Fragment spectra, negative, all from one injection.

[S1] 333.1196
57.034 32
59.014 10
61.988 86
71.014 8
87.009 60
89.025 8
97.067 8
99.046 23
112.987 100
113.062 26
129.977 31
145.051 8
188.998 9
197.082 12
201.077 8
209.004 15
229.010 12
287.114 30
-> Best ion formula, uncertain: C14H21O9-. Another ion of the same compound would help confirm this. The spectrum may be mixed. tR 11.5 min. Energy setting: 30.

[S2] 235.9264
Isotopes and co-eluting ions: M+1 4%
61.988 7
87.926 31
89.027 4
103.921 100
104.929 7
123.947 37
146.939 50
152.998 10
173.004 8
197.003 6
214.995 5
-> Likely inorganic or metal-containing ion. tR 11.5 min. Energy setting: 30.

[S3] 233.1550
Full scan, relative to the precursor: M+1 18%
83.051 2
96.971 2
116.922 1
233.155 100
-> Best ion formula, uncertain: C15H21O2-. tR 11.3 min. Energy setting: 30.

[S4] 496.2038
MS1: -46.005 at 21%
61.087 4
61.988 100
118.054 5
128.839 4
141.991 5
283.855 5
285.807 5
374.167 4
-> Formula candidates: C20H34NO13-, score 0.63. tR 10.8 min. Energy setting: 30.

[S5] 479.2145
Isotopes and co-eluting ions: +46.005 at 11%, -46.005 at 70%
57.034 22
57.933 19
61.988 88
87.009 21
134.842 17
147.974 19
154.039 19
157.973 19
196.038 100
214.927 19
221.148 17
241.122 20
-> Fragments with one fitting formula: 87.009 C3H3O3-, 57.034 C3H5O-. tR 11.7 min. Energy setting: 30.

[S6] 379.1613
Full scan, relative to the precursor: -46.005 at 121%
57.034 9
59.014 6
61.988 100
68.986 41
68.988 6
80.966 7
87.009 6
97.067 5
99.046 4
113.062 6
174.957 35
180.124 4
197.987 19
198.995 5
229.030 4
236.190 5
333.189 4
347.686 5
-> Fragments with one fitting formula: 87.009 C3H3O3-, 59.014 C2H3O2-, 57.034 C3H5O-. tR 10.7 min. Energy setting: 30.

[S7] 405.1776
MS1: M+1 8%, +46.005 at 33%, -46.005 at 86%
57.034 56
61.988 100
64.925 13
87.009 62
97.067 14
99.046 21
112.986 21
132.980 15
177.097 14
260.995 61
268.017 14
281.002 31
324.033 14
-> Fragments with one fitting formula: 87.009 C3H3O3-, 57.034 C3H5O-. tR 10.8 min. Energy setting: 30.

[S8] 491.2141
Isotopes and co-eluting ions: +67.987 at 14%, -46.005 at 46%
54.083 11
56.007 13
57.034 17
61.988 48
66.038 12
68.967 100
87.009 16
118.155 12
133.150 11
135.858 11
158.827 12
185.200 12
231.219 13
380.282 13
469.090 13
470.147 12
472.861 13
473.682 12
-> Best ion formula, uncertain: C22H35O12-. A better scan would help confirm this. Some main peaks are unassigned, so the spectrum may be mixed. tR 11.8 min. Energy setting: 30.

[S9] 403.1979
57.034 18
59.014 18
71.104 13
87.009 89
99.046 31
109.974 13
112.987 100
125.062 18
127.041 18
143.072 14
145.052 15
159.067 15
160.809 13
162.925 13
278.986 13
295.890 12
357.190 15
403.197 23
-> Fragments with one fitting formula: 143.072 C7H11O3-, 125.062 C7H9O2-, 87.009 C3H3O3-, 59.014 C2H3O2-, 57.034 C3H5O-. The spectrum may be mixed. tR 11.7 min. Energy setting: 30.

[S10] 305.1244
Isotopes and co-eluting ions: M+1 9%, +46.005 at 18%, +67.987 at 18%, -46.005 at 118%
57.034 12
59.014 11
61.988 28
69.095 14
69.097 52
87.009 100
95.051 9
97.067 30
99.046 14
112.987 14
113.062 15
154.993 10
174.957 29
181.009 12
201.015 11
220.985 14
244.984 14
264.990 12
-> Best ion formula, uncertain: C13H21O8-. Another ion of the same compound would help confirm this. tR 11.6 min. Energy setting: 30.

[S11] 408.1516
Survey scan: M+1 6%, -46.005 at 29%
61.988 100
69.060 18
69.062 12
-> Formula candidates: C16H26NO11-, score 0.46. tR 11.1 min. Energy setting: 30.

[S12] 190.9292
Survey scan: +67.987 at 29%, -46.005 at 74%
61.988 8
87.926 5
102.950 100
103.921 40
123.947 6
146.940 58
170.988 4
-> Likely inorganic or metal-containing ion. tR 11.1 min. Energy setting: 30.

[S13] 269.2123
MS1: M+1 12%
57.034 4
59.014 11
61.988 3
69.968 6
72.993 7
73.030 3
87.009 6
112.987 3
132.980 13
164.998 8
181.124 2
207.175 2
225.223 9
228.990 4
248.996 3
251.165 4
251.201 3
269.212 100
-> Best ion formula, uncertain: C16H29O3-. tR 11.0 min. Energy setting: 30.

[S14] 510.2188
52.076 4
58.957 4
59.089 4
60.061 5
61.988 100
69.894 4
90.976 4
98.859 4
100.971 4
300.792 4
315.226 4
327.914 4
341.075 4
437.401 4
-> Formula candidates: C21H36NO13-, score 0.34. tR 10.7 min. Energy setting: 30.

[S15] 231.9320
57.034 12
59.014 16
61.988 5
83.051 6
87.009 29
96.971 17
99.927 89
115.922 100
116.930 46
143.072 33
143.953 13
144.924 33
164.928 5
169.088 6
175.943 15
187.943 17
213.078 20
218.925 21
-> Likely inorganic or metal-containing ion. tR 11.4 min. Energy setting: 30.

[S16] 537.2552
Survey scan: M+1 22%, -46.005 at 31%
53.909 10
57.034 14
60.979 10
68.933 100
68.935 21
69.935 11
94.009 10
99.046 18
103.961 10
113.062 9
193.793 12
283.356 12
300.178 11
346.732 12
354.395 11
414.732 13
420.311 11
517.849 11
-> Fragments with one fitting formula: 113.062 C6H9O2-, 99.046 C5H7O2-, 57.034 C3H5O-. tR 11.8 min. Energy setting: 30.

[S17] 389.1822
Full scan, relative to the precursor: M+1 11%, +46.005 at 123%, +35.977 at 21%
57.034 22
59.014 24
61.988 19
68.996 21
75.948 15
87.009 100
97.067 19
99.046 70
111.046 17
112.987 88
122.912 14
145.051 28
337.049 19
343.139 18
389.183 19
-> Fragments with one fitting formula: 87.009 C3H3O3-, 59.014 C2H3O2-, 57.034 C3H5O-. tR 11.4 min. Energy setting: 30.

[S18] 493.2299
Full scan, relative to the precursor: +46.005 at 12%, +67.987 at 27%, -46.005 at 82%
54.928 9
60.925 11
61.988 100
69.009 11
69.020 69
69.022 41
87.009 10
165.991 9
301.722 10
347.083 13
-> Fragments with one fitting formula: 87.009 C3H3O3-, 69.009 C2HN2O-. tR 11.6 min. Energy setting: 30.

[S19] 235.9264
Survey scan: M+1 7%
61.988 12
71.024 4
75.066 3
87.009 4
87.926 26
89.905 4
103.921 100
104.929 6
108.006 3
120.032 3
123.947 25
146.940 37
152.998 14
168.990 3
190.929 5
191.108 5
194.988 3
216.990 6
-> Likely inorganic or metal-containing ion. tR 10.9 min. Energy setting: 30.

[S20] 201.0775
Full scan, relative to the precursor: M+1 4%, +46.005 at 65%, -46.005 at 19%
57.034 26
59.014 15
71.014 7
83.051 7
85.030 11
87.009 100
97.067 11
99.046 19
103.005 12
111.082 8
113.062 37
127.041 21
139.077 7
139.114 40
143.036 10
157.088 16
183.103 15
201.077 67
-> Best ion formula, uncertain: C9H13O5-. tR 11.3 min. Energy setting: 30.
Annotated peaks: 201.077: precursor | 157.088: C8H13O3- loss of CO2 | 143.036: C6H7O4- loss of C3H6O | 139.077: C8H11O2- loss of CH2O3 | 127.041: C6H7O3- loss of C3H6O2 | 113.062: C6H9O2- loss of C3H4O3 | 111.082: C7H11O- loss of C2H2O4 | 99.046: C5H7O2- | 97.067: C6H9O- | 87.009: C3H3O3- | 85.030: C4H5O2- | 83.051: C5H7O- | 71.014: C3H3O2- | 59.014: C2H3O2- | 57.034: C3H5O-

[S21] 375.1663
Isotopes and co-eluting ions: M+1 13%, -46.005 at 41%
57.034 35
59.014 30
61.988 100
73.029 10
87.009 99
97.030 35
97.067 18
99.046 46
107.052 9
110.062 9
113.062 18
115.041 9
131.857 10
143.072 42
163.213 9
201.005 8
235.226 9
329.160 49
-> Best ion formula, uncertain: C17H27O9-. A better scan would help confirm this. tR 10.7 min. Energy setting: 30.
Annotated peaks: 329.160: C16H25O7- loss of CH2O2 | 143.072: C7H11O3- | 115.041: C5H7O3- | 113.062: C6H9O2- | 99.046: C5H7O2- | 97.067: C6H9O- | 97.030: C5H5O2- | 87.009: C3H3O3- | 73.029: C3H5O2- | 59.014: C2H3O2- | 57.034: C3H5O-

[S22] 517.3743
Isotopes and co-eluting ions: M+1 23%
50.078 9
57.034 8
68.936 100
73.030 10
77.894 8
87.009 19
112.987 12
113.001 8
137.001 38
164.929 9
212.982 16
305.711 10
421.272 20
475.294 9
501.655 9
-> Fragments with one fitting formula: 87.009 C3H3O3-, 73.030 C3H5O2-, 57.034 C3H5O-. tR 11.8 min. Energy setting: 30.

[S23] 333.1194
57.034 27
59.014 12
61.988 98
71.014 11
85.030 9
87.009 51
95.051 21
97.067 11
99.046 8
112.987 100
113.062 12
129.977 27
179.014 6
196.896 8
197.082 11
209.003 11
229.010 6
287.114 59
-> Best ion formula, uncertain: C14H21O9-. Another ion of the same compound would help confirm this. The spectrum may be mixed. tR 10.8 min. Energy setting: 30.

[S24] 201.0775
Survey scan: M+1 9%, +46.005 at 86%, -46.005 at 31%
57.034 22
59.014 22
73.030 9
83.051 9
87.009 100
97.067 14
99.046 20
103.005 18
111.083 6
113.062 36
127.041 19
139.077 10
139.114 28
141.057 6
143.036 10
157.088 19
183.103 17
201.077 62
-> Best ion formula, uncertain: C9H13O5-. tR 10.7 min. Energy setting: 30.
Annotated peaks: 201.077: precursor | 157.088: C8H13O3- loss of CO2 | 143.036: C6H7O4- loss of C3H6O | 139.077: C8H11O2- loss of CH2O3 | 127.041: C6H7O3- loss of C3H6O2 | 111.083: C7H11O- loss of C2H2O4 | 103.005: C3H3O4- loss of C6H10O | 97.067: C6H9O- | 87.009: C3H3O3- | 83.051: C5H7O- | 73.030: C3H5O2- | 59.014: C2H3O2- | 57.034: C3H5O-

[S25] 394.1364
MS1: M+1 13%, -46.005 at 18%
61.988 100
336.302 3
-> Unknown. tR 10.7 min. Energy setting: 30.

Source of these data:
Organism or sample type: Homo sapiens
Instrument: Thermo Q Exactive Orbitrap
Material: pancreatic cancer cells
Extract: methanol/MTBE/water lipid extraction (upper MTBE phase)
Strain: MiaPaCa-2
Sample: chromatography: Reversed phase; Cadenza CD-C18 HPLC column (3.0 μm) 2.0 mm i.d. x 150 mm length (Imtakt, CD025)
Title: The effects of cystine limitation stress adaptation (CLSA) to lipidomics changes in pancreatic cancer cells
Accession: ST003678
